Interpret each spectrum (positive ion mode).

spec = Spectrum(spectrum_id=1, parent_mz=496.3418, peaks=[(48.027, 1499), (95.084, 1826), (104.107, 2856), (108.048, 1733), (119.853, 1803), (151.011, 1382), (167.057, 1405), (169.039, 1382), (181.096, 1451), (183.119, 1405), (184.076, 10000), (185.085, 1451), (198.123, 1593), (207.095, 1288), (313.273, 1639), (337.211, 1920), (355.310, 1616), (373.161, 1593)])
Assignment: Tentative composition C24H51NO7P+. Retention 423 s.

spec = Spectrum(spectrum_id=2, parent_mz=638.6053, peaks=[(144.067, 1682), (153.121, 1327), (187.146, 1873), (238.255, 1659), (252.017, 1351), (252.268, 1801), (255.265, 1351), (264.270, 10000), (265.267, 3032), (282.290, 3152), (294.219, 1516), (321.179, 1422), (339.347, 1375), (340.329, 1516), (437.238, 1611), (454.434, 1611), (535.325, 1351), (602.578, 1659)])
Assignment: Tentative composition C40H80NO4+. This scan alone may not settle the call. Retention 565 s.

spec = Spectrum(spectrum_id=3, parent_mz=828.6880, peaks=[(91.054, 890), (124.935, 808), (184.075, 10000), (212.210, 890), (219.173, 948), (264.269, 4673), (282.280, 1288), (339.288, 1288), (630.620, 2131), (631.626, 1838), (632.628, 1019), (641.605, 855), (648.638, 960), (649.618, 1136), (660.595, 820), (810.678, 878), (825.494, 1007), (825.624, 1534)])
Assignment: By mass alone: 91.054 C7H7+. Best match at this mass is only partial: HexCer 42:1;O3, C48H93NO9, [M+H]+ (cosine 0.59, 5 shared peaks). Retention 581 s.

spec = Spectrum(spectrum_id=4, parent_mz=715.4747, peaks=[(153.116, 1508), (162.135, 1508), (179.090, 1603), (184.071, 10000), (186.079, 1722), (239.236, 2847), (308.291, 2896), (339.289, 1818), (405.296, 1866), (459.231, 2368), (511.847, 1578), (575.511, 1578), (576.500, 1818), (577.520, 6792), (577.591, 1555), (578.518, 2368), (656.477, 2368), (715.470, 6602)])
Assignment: Unknown. Retention 621 s.

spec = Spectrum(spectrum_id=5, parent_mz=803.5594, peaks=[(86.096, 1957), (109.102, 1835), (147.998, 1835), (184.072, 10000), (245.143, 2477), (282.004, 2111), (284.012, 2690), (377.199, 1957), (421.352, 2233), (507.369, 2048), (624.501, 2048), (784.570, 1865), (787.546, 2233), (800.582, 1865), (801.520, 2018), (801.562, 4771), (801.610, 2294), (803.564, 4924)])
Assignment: By mass alone: 109.102 C8H13+, 86.096 C5H12N+. Retention 627 s.

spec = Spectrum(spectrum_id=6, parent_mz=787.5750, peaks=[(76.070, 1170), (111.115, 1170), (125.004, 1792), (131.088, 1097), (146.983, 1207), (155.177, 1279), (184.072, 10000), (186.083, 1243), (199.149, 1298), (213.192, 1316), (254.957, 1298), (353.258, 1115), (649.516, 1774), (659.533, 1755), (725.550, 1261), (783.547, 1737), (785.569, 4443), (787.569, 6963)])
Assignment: Tentative composition C46H80N2O6P+. Retention 701 s.

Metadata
Study organism: Homo sapiens
MS platform: maXis
Preparation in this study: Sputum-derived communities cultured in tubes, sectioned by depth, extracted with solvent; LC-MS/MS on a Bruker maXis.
Treatment: tobramycin
Material: sputum culture section
Data set: 3D WinCF Tubes
Repository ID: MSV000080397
